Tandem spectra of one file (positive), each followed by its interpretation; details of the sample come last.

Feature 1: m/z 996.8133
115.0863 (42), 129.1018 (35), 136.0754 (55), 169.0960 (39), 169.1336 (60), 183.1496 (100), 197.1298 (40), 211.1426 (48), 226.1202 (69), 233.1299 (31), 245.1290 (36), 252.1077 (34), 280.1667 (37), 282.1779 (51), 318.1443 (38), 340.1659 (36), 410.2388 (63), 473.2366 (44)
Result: Low-mass fragments fit 115.0863 C5H11N2O+. Retention time: 4.5 min.

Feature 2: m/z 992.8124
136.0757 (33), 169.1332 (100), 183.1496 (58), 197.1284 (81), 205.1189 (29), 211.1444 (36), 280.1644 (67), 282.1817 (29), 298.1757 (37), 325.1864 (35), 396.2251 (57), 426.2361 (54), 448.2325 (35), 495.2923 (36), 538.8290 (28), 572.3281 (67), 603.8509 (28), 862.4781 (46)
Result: No annotation. Retention time: 4.5 min.

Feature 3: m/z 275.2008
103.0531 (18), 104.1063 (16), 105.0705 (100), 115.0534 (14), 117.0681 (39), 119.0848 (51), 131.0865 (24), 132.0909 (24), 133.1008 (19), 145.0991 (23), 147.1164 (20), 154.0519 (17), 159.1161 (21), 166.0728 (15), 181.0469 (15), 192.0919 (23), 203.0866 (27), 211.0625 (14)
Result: Composition C18H27O2+; not identified further. Some main peaks are unassigned, so the spectrum may be mixed. Retention time: 5.2 min.

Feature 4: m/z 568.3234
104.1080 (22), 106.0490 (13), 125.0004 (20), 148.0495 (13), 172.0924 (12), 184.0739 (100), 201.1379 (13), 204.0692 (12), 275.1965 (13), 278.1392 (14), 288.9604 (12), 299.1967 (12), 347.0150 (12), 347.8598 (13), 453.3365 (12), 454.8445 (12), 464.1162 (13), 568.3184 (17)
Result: Ion formula probably C26H51NO10P+. This scan alone may not settle the call. Retention time: 4.3 min.

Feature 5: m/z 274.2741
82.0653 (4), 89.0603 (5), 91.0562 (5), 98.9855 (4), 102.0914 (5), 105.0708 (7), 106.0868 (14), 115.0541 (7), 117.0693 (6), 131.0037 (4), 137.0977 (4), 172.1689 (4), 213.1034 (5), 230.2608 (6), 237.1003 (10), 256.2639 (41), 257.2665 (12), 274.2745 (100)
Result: Ion formula probably C16H36NO2+. Retention time: 5.3 min.
Peaks: 82.0653 = C5H8N+ | 102.0914 = C5H12NO+ | 106.0868 = C4H12NO2+ | 172.1689 = C10H22NO+ | 256.2639 = C16H34NO+ (H2O lost) | 274.2745 = C16H36NO2+ precursor
Candidates, with the chance of each: Palmitic acid, CCCCCCCCCCCCCCCC(=O)O as [M+NH4]+ (30%) | Lauryldiethanolamine, CCCCCCCCCCCCN(CCO)CCO as [M+H]+ (3%) | not listed (67%)

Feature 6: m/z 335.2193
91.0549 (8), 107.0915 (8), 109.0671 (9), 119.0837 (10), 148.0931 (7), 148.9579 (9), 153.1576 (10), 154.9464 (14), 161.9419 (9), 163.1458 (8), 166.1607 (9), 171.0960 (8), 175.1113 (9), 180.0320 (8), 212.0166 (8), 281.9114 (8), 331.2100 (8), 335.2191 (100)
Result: Ion formula probably C18H32NaO4+. Another ion of the same compound would help confirm this. Retention time: 5.9 min.

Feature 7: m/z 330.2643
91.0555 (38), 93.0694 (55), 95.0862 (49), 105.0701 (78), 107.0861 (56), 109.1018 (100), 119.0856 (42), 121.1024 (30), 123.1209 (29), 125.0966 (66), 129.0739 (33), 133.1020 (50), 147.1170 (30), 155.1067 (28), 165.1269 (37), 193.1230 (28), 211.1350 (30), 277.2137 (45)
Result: Ion formula probably C18H36NO4+. Retention time: 6.0 min.
Peaks: 91.0555 = C7H7+ | 93.0694 = C7H9+ | 95.0862 = C7H11+ | 105.0701 = C8H9+ | 107.0861 = C8H11+ | 109.1018 = C8H13+ | 119.0856 = C9H11+ | 121.1024 = C9H13+ | 125.0966 = C8H13O+ | 133.1020 = C10H13+ | 147.1170 = C11H15+ | 155.1067 = C9H15O2+ | 165.1269 = C11H17O+

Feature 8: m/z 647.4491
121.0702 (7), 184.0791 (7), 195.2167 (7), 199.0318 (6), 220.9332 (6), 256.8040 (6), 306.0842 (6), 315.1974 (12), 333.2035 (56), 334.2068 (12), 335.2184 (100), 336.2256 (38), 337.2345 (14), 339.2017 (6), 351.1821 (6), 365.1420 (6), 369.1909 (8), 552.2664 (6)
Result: Ion formula probably C36H64NaO8+. This scan alone may not settle the call. Retention time: 5.9 min.
Peaks: 315.1974 = C20H27O3+ | 335.2184 = C18H32NaO4+ | 337.2345 = C18H34NaO4+ | 339.2017 = C15H31O8+

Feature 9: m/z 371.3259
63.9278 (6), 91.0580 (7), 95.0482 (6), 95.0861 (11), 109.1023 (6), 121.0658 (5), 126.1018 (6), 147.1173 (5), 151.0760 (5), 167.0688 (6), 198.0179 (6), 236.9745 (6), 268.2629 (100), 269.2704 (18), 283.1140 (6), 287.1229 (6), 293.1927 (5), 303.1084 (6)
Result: Ion formula probably C21H43N2O3+. Retention time: 5.9 min.
Peaks: 95.0482 = C6H7O+ | 95.0861 = C7H11+ | 109.1023 = C8H13+ | 121.0658 = C8H9O+ | 147.1173 = C11H15+ | 151.0760 = C9H11O2+ | 268.2629 = C17H34NO+

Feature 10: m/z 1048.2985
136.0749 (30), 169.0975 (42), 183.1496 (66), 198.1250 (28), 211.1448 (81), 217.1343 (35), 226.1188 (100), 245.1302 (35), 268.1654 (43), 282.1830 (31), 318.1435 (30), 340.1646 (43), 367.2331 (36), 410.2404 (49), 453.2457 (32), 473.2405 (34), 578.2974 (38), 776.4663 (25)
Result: No annotation. Retention time: 4.6 min.

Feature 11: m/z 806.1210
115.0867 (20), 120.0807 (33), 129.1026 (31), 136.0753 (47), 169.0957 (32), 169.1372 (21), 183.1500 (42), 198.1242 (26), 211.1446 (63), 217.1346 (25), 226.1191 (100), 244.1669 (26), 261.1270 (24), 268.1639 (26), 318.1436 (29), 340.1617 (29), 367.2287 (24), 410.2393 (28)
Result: Low-mass fragments fit 115.0867 C5H11N2O+. Retention time: 4.7 min.

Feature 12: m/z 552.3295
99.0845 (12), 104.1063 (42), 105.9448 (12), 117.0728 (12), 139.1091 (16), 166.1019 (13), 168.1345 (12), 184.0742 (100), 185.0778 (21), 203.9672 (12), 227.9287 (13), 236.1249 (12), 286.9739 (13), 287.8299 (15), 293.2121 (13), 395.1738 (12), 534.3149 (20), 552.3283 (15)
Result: Ion formula probably C26H51NO9P+. Retention time: 5.0 min.

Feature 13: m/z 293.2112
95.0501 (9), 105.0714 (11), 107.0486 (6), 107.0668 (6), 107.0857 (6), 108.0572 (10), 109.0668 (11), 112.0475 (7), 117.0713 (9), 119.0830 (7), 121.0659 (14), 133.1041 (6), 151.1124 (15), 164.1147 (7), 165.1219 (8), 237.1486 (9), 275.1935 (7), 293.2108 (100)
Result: Ion formula probably C18H29O3+. Retention time: 6.5 min.

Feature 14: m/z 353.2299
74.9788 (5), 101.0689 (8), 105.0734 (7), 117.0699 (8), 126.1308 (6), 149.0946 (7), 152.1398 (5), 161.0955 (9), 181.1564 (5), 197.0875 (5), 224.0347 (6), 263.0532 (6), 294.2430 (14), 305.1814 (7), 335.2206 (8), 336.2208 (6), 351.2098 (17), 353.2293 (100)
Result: Ion formula probably C18H34NaO5+. Another ion of the same compound would help confirm this. Retention time: 4.8 min.

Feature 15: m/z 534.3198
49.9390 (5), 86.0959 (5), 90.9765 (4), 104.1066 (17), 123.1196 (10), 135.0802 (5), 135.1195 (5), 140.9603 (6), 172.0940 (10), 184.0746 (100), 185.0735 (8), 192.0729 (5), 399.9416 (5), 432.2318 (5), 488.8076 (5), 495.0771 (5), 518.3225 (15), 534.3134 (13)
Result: Ion formula probably C26H49NO8P+. Likely class: Glycerophospholipids. Retention time: 5.5 min.
Peaks: 86.0959 = C5H12N+ | 104.1066 = C5H14NO+ | 135.0802 = C9H11O+ | 140.9603 = CH2O6P+ | 432.2318 = C24H35NO4P+

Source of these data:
Sample origin: Homo sapiens
Instrument: maXis
Run details: material: breast milk; method: RPLC positive mode, maXis impact HD
Title: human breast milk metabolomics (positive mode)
Tags: breast milk, prenatal, drugs
Accession: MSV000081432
